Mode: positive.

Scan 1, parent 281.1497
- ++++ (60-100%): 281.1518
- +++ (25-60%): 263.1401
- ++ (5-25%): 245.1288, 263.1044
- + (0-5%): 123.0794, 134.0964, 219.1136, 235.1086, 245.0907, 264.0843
Candidate ion formulas, none certain: C14H21N2O4+ 0.87. If right, neutral C14H20N2O4, [M+H]+. Assuming C14H21N2O4+: peaks explained: 263.1401 C14H19N2O3+, 245.1288 C14H17N2O2+, 235.1086 C12H15N2O3+, 219.1136 C12H15N2O2+, 134.0964 C9H12N+. Precursor loses H2O to 263.1401, 2 H2O to 245.1288. RT = 96 s

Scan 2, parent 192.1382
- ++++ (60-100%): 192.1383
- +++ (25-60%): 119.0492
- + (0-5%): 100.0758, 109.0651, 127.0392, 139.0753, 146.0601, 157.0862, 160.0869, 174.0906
Composition C12H18NO+; not identified further. Class: Benzene and substituted derivatives. This scan alone may not settle the call. RT = 96 s.
Assigned peaks: 100.0758: C5H10NO+ (loss of C7H8); 119.0492: C8H7O+ (loss of C4H11N); 192.1383: C12H18NO+ (precursor)

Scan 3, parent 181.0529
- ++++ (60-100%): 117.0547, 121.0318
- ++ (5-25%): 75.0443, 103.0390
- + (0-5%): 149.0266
C6H13O4S+; most likely C6H12O4S as [M+H]+. No structure assigned. RT = 97 s.
Assigned peaks: 75.0443: C3H7O2+ (loss of C3H6O2S); 103.0390: C4H7O3+ (loss of C2H6OS); 117.0547: C5H9O3+ (loss of CH4OS); 121.0318: C4H9O2S+ (loss of C2H4O2)

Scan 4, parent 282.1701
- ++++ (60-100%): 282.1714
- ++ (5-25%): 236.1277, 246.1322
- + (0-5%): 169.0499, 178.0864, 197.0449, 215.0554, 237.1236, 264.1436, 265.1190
C15H24NO4+; most likely C15H23NO4 as [M+H]+. No structure assigned. RT = 101 s.
Assigned peaks: 169.0499: C8H9O4+ (loss of C7H15N); 178.0864: C10H12NO2+ (loss of C5H12O2); 236.1277: C13H18NO3+ (loss of C2H6O); 282.1714: C15H24NO4+ (precursor)

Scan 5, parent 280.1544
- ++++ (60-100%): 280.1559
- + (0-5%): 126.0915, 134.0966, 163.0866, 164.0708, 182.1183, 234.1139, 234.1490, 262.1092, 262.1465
Composition C15H22NO4+; not identified further. RT = 104 s.
Assigned peaks: 126.0915: C7H12NO+ (loss of C8H10O3); 134.0966: C9H12N+ (loss of C6H10O4); 164.0708: C9H10NO2+ (loss of C6H12O2); 182.1183: C10H16NO2+ (loss of C5H6O2); 234.1490: C14H20NO2+ (loss of CH2O2); 280.1559: C15H22NO4+ (precursor)

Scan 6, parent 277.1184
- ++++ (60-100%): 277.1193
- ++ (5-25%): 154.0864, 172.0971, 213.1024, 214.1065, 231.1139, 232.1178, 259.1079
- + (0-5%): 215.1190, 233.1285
C14H17N2O4+; most likely C14H16N2O4 as [M+H]+. No structure assigned. RT = 105 s.
Assigned peaks: 154.0864: C8H12NO2+ (loss of C6H5NO2); 172.0971: C8H14NO3+ (loss of C6H3NO); 213.1024: C13H13N2O+ (loss of CH2O2 + H2O); 215.1190: C13H15N2O+ (loss of CH2O3); 231.1139: C13H15N2O2+ (loss of CH2O2); 233.1285: C13H17N2O2+ (loss of CO2); 259.1079: C14H15N2O3+ (loss of H2O); 277.1193: C14H17N2O4+ (precursor)

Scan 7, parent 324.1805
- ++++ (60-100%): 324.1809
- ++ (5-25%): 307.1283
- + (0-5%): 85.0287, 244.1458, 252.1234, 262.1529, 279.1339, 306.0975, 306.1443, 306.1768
Ion formula probably C17H26NO5+. This scan alone may not settle the call. RT = 107 s.
Assigned peaks: 85.0287: C4H5O2+; 244.1458: C16H20O2+•; 252.1234: C13H18NO4+ (loss of C4H8O); 324.1809: C17H26NO5+ (precursor)

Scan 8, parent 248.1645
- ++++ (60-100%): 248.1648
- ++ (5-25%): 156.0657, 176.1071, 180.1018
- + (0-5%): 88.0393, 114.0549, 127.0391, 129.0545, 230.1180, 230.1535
Ion formula probably C15H22NO2+. RT = 109 s

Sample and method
Acquired on: Q Exactive
Study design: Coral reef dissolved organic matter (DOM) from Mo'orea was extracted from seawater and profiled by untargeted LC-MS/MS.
Method: Q Exactive LC-MS/MS, PPL extract
Run type: standard
Dataset: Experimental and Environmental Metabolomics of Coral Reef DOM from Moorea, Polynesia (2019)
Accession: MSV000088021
